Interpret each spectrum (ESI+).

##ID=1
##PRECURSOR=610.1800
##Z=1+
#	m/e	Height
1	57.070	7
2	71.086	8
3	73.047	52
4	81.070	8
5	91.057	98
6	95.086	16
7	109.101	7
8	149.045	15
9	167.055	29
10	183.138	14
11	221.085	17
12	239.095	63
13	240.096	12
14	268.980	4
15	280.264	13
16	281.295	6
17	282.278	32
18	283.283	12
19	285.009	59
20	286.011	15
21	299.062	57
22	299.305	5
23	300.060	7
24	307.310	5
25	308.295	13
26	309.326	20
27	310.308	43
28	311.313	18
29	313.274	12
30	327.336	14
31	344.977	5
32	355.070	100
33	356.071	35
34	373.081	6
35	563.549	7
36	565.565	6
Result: Likely siloxane background ion. RT = 6.3 min

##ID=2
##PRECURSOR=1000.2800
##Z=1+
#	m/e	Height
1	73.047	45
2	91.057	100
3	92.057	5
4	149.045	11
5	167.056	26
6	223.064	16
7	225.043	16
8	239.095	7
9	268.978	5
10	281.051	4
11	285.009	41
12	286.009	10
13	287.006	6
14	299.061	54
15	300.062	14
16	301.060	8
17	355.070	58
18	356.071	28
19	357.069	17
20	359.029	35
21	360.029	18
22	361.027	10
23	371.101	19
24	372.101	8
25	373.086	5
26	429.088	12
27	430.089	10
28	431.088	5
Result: Likely siloxane background ion. RT = 6.3 min

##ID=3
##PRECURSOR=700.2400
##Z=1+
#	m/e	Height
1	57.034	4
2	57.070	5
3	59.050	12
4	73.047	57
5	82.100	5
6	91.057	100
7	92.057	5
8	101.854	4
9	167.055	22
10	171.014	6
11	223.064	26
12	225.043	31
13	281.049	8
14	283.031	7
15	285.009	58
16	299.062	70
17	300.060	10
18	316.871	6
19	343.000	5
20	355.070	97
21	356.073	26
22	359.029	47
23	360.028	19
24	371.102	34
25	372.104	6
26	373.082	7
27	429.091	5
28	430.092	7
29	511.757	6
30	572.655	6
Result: Likely siloxane background ion. RT = 6.4 min

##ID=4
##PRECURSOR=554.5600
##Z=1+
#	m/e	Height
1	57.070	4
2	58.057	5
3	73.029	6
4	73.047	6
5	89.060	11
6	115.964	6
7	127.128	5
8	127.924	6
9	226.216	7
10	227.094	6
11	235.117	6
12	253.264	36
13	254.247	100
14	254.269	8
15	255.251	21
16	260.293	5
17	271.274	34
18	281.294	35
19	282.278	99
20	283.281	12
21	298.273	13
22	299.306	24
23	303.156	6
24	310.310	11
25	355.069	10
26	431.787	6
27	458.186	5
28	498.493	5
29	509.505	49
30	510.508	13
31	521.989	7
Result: Ranked ion formulas (unconfirmed): C34H72N3O2+ (72% of fragment height). RT = 6.4 min

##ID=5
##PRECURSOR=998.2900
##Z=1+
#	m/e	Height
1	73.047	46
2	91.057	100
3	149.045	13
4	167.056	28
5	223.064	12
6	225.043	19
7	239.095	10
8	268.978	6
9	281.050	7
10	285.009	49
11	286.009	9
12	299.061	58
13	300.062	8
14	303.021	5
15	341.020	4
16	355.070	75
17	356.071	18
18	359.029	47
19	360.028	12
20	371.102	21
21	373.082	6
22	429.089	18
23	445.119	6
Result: Likely siloxane background ion. RT = 6.4 min

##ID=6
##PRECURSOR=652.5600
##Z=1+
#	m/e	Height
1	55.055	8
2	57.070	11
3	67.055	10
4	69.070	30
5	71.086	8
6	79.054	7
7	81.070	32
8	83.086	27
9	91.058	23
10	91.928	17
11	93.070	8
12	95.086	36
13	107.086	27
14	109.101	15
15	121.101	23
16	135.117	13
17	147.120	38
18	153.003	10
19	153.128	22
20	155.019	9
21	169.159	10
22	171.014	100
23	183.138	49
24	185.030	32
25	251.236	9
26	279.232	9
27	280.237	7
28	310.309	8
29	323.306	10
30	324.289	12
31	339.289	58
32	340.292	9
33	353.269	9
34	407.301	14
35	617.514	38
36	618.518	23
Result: Unknown. RT = 6.4 min

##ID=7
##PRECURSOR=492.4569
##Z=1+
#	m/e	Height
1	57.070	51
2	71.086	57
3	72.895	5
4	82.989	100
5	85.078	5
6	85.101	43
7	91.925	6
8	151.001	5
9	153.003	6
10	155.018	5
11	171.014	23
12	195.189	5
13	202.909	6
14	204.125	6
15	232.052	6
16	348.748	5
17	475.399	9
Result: Unassigned. RT = 6.4 min

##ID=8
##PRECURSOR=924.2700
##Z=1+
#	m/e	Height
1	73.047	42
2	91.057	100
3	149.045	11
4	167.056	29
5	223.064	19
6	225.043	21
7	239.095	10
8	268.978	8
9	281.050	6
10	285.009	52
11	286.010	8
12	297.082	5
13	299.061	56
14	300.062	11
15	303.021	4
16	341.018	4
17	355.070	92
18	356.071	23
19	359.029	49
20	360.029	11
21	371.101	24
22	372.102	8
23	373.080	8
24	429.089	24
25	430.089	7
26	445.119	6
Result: Likely siloxane background ion. RT = 6.4 min

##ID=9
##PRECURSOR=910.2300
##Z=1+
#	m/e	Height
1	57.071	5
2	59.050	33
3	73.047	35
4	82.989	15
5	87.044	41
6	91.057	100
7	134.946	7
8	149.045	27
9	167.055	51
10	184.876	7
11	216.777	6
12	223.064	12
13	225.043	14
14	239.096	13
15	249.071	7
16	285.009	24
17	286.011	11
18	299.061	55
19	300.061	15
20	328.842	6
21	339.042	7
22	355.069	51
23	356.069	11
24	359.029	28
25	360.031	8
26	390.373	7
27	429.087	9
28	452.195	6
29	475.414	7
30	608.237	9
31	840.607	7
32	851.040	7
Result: No confident match or formula. RT = 6.4 min

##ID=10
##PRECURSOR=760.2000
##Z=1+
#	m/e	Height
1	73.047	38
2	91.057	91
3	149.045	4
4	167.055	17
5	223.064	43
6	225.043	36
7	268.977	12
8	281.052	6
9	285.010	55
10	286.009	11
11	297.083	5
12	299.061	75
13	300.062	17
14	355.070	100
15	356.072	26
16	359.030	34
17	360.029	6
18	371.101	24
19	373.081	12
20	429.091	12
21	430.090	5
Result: Likely siloxane background ion. RT = 6.5 min

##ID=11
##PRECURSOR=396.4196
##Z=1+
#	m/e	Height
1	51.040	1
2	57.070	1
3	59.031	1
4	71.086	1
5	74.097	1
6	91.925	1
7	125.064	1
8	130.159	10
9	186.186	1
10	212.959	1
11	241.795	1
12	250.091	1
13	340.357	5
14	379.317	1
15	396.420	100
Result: C26H54NO+; most likely C26H53NO as [M+H]+. No structure assigned. Class: Fatty Acyls. RT = 6.5 min.
Ranked candidates for C26H53NO [M+H]+: N,N-dibutyloctadecanamide, CCCCCCCCCCCCCCCCCC(=O)N(CCCC)CCCC 34% | N,N-bis(2-methylpropyl)octadecanamide, CCCCCCCCCCCCCCCCCC(=O)N(CC(C)C)CC(C)C 3% | none of these 63%
Annotated peaks: 57.070 C4H9+ | 71.086 C5H11+ | 74.097 C4H12N+ | 130.159 C8H20N+ | 186.186 C11H24NO+ | 340.357 C22H46NO+ (loss of C4H8) | 396.420 C26H54NO+ (precursor)

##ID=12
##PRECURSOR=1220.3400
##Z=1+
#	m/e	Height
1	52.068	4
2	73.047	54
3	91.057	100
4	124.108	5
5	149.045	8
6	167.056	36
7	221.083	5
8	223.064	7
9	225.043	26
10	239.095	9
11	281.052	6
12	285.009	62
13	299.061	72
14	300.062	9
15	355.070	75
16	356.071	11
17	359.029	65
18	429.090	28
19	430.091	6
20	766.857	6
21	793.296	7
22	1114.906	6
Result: Likely siloxane background ion. RT = 6.5 min

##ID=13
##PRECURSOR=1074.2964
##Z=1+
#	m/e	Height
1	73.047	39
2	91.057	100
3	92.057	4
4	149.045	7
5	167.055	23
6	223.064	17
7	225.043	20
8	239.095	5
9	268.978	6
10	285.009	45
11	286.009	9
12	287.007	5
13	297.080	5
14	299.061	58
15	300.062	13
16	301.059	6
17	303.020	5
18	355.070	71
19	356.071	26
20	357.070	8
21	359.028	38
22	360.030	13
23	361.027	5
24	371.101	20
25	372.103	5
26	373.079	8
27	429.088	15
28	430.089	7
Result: Likely siloxane background ion. RT = 6.5 min

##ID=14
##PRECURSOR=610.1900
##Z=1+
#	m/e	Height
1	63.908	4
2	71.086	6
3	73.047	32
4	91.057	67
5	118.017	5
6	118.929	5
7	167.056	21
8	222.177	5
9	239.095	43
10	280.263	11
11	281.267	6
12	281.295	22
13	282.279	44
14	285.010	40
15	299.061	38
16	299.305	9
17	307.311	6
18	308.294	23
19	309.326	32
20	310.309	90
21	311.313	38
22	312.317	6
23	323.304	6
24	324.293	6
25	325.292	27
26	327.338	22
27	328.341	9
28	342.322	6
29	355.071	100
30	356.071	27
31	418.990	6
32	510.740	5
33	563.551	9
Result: Likely siloxane background ion. RT = 6.5 min

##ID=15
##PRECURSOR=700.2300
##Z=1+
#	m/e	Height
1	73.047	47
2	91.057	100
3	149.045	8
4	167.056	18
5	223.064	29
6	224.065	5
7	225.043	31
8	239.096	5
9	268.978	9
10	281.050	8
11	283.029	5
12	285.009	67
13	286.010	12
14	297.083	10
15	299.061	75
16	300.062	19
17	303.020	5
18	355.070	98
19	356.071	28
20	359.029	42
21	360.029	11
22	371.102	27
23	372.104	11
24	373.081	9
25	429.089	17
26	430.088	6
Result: Likely siloxane background ion. RT = 6.5 min

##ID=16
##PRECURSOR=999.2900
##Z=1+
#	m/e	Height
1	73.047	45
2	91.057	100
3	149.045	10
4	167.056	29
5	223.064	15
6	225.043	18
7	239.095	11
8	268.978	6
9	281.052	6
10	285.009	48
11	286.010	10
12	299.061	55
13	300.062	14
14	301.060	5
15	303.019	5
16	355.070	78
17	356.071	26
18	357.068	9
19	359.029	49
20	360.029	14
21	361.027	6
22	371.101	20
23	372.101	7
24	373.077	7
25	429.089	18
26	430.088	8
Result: Likely siloxane background ion. RT = 6.5 min

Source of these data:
Instrument: Q Exactive
Preparation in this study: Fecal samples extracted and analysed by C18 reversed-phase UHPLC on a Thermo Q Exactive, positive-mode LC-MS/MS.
Run details: material: standard mix; run type: standard
Dataset: ONR MouseStudy
